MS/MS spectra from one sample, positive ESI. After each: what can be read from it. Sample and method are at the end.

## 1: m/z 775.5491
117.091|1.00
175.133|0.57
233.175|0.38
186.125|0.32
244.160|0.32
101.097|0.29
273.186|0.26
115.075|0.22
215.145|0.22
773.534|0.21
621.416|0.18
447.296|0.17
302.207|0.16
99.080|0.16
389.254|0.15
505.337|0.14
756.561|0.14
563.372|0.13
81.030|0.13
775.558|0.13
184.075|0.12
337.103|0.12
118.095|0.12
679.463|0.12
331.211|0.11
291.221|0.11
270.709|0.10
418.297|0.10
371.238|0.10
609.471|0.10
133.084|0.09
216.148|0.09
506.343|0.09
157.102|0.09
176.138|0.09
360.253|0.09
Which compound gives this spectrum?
Small ions: 117.091 C6H13O2+, 101.097 C6H13O+, 99.080 C6H11O+. tR 8.5 min.

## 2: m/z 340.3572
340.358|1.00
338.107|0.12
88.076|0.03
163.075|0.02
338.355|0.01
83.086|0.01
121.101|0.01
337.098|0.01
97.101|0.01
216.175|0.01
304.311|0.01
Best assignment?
Best ion formula, uncertain: C22H46NO+. tR 8.5 min.

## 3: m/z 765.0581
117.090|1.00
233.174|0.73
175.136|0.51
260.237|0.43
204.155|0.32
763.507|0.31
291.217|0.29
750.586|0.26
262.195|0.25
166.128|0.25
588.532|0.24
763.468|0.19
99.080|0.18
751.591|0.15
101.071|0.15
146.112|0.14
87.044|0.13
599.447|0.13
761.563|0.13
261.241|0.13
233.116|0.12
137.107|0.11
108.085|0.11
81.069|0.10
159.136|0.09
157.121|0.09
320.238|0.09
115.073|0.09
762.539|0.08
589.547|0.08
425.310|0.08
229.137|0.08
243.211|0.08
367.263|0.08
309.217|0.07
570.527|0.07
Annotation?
Small ions: 137.107 C8H13N2+, 101.071 C4H9N2O+, 99.080 C6H11O+, 87.044 C4H7O2+, 81.069 C6H9+. tR 8.5 min.

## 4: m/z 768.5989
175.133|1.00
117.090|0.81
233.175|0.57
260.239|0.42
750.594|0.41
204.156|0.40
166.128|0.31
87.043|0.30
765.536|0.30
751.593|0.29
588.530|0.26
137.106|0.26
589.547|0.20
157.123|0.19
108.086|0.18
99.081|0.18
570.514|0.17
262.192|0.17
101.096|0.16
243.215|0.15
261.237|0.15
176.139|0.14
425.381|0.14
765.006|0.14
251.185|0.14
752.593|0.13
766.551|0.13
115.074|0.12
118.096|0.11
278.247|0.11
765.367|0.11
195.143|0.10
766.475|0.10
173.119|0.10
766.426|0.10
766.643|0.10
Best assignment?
The ion is C44H82NO9+. A better scan would help confirm this. tR 8.5 min.

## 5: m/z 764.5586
117.092|1.00 <C6H13O2+>
175.133|0.91 <C9H19O3+>
233.175|0.76 <C12H25O4+>
204.155|0.28
291.212|0.27
115.075|0.26 <C6H11O2+>
262.197|0.24
137.104|0.23
750.591|0.20
761.568|0.18
407.305|0.16
99.081|0.16 <C6H11O+>
166.129|0.16
157.123|0.14 <C9H17O2+>
87.045|0.13
101.096|0.13 <C6H13O+>
108.084|0.12
762.541|0.11
118.091|0.11
195.146|0.10
234.179|0.10
101.068|0.10
337.120|0.09
349.257|0.08
260.236|0.08 <C18H30N+>
117.061|0.07
337.096|0.07
159.109|0.07
191.127|0.07 <C9H19O4+>
761.457|0.07
167.124|0.06
320.236|0.06 <C23H30N+>
135.115|0.06
328.314|0.06
539.388|0.06 <C31H56O5P+>
541.390|0.05
Best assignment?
A weak lead: PC 36:4, C44H80NO8P, [M+H-H2O]+. A better scan would help confirm this. (p = 0.68). tR 8.6 min.

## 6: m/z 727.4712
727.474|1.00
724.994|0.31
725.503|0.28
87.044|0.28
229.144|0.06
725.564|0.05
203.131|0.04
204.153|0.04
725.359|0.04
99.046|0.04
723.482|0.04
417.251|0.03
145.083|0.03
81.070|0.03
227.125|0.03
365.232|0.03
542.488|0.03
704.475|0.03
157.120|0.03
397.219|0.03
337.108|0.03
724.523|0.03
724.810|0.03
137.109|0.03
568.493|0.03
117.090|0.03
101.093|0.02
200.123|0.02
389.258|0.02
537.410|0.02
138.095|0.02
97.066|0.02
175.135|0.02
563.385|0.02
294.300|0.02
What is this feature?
Small ions: 87.044 C4H7O2+, 81.070 C6H9+. tR 8.6 min.

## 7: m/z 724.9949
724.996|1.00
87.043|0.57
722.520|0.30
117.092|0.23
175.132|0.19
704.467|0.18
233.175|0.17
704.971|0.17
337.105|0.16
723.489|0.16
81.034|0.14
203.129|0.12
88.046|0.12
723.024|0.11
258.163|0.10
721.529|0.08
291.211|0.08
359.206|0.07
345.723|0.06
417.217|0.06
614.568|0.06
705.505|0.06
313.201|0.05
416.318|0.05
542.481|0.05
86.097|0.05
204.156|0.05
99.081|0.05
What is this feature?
Small ions: 117.092 C6H13O2+, 99.081 C6H11O+, 87.043 C4H7O2+, 86.097 C5H12N+, 81.034 C5H5O+. tR 8.6 min.

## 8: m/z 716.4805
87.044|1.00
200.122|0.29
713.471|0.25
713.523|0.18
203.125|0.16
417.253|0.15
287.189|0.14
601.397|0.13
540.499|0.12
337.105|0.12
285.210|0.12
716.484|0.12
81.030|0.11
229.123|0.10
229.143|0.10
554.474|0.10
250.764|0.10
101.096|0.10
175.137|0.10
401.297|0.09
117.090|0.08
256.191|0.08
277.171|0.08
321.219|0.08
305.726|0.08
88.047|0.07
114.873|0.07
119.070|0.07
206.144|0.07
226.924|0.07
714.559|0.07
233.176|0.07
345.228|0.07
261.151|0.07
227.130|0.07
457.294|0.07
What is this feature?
Small ions: 119.070 C5H11O3+, 87.044 C4H7O2+. tR 8.6 min.

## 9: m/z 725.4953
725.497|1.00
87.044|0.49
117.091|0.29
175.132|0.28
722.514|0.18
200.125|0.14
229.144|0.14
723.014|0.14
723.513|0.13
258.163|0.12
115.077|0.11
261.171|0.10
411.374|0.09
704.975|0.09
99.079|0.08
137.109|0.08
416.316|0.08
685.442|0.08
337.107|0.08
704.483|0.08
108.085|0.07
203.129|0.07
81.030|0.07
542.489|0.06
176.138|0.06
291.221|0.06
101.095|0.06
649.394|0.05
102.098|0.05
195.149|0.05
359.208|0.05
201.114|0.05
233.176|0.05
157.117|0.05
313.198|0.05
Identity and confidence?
Small ions: 117.091 C6H13O2+, 87.044 C4H7O2+. tR 8.6 min.

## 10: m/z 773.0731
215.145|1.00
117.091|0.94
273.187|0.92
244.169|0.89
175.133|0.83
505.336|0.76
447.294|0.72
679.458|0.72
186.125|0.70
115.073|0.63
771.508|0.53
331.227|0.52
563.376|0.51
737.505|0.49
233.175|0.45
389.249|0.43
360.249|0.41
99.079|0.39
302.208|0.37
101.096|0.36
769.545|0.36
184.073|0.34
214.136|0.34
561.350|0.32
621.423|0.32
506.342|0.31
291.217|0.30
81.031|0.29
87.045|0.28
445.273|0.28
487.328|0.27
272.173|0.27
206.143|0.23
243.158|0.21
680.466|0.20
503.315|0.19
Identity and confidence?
Small ions: 117.091 C6H13O2+, 101.096 C6H13O+. tR 8.6 min.

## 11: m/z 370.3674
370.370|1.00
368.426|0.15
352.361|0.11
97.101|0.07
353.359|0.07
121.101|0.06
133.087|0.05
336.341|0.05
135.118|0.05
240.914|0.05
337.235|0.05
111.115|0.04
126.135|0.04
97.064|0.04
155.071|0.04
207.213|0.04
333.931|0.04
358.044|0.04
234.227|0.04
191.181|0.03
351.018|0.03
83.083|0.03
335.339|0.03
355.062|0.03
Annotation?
Small ions: 121.101 C9H13+, 97.101 C7H13+. tR 8.6 min.

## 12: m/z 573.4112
573.415|1.00 <precursor>
317.172|0.71 <C17H26NaO4+>
318.175|0.13
337.106|0.10
571.414|0.09
261.107|0.08
319.192|0.06
315.158|0.05
149.133|0.05
571.370|0.05
157.125|0.04
280.272|0.04
469.320|0.04
157.073|0.04
178.093|0.04
228.859|0.04
571.186|0.04
289.138|0.04
570.362|0.04
115.963|0.03
171.102|0.03 <C9H15O3+>
535.007|0.03
163.078|0.03
232.919|0.03
97.065|0.03 <C6H9O+>
133.092|0.03
224.844|0.03
442.324|0.03
What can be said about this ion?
Best ion formula, uncertain: C33H58NaO6+. A better scan would help confirm this. (p = 0.76). tR 8.7 min.

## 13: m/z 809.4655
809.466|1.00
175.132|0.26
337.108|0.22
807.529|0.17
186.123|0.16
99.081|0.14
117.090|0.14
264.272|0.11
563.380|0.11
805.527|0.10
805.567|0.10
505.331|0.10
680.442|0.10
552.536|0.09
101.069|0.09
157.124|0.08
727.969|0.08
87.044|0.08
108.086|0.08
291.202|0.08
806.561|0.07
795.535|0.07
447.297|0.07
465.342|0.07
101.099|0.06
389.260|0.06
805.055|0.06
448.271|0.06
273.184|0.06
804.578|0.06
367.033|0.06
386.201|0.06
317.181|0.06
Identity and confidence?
Best ion formula, uncertain: C43H69O14+. A better scan would help confirm this. tR 8.7 min.

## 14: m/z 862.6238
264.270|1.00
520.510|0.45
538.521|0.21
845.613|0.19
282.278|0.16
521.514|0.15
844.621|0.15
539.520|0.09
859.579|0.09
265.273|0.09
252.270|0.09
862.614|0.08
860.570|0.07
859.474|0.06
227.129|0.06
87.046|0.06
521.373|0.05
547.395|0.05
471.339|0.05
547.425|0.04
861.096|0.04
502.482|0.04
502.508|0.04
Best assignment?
The ion is C46H88NO13+. tR 8.7 min.

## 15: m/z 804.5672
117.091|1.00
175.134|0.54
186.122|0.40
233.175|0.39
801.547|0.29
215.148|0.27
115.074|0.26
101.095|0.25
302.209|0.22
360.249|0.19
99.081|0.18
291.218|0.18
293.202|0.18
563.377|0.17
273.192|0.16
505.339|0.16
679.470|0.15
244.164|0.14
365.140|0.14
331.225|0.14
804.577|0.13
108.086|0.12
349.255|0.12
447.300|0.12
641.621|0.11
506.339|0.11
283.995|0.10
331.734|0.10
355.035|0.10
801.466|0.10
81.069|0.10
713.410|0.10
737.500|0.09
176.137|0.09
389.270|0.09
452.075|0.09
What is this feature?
Small ions: 117.091 C6H13O2+, 99.081 C6H11O+, 81.069 C6H9+. tR 8.7 min.

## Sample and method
Source: Homo sapiens
MS platform: maXis
Preparation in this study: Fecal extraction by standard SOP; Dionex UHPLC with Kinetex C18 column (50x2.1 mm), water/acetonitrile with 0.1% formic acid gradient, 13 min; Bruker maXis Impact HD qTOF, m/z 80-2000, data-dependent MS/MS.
Run details: material: feces
Data set: Danone fermentation study
Repository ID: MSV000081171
